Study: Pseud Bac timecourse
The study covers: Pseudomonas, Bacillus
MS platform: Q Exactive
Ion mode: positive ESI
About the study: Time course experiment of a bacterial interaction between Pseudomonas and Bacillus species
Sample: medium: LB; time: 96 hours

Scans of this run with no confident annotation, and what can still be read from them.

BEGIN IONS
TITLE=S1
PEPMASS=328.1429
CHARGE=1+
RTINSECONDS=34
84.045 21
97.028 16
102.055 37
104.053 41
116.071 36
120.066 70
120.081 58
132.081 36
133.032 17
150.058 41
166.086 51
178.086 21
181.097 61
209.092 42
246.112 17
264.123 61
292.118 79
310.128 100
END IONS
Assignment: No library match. Formula: undetermined. Low-mass fragments fit 132.081 C9H10N+, 120.081 C8H10N+, 120.066 C4H10NO3+, 116.071 C5H10NO2+, 102.055 C4H8NO2+, 97.028 C5H5O2+, 84.045 C4H6NO+.

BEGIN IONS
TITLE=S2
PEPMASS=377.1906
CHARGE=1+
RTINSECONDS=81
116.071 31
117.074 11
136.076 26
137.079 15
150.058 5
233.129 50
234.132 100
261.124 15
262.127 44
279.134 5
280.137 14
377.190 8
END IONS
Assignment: Tentative composition C19H26N3O5+. The selected precursor is its M+1 isotope peak.

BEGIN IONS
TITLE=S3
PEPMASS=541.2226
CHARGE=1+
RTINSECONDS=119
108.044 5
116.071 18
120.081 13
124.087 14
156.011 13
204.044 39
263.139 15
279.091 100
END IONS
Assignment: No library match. Tentative formulas, best first: C26H33N6O5S+ (score 0.30, explains 100%). Low-mass fragments fit 124.087 C6H10N3+, 120.081 C8H10N+, 116.071 C5H10NO2+.

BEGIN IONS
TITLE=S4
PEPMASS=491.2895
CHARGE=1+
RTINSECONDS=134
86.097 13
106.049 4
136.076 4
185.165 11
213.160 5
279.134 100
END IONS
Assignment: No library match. Tentative formulas, best first: C30H39N2O4+ (score 0.10, explains 79%). Low-mass fragments fit 86.097 C5H12N+.

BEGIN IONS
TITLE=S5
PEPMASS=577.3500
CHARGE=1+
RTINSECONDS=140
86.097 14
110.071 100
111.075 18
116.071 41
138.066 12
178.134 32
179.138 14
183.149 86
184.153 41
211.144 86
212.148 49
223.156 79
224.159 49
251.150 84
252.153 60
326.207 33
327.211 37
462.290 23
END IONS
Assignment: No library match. Formula: undetermined. Low-mass fragments fit 138.066 C6H8N3O+, 116.071 C5H10NO2+, 110.071 C5H8N3+, 86.097 C5H12N+.

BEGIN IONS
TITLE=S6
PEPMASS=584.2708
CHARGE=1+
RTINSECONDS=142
110.071 5 C5H8N3+
134.080 3
158.156 4
160.183 4
195.080 3
229.153 4
277.854 4
284.159 4 C11H23N3NaO4+
323.370 4
328.341 4
330.108 6 C8H20N5O7S+
334.176 7
374.138 5 C15H24N3O6S+
427.161 22 C16H28N4NaO6S+
471.189 21 C18H32N4NaO7S+
540.262 16
584.273 100 precursor
END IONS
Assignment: C24H43N5NaO8S+; most likely C24H43N5O8S as [M+Na]+. No structure assigned. This scan alone may not settle the call. (p = 0.85)

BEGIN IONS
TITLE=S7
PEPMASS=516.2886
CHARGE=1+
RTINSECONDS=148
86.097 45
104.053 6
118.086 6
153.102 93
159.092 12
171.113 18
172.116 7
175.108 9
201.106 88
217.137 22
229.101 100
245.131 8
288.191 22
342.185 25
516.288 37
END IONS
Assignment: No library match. Tentative formulas, best first: C28H42N3O4S+ (score 0.30, explains 94%). Low-mass fragments fit 171.113 C8H15N2O2+, 159.092 C10H11N2+, 153.102 C8H13N2O+, 118.086 C5H12NO2+, 86.097 C5H12N+.

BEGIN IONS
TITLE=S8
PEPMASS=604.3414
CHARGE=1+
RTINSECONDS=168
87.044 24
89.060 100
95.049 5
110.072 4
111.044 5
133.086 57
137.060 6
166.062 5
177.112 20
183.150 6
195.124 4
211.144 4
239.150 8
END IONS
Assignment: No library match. Formula: undetermined. Low-mass fragments fit 137.060 C8H9O2+, 133.086 C6H13O3+, 89.060 C4H9O2+, 87.044 C4H7O2+.
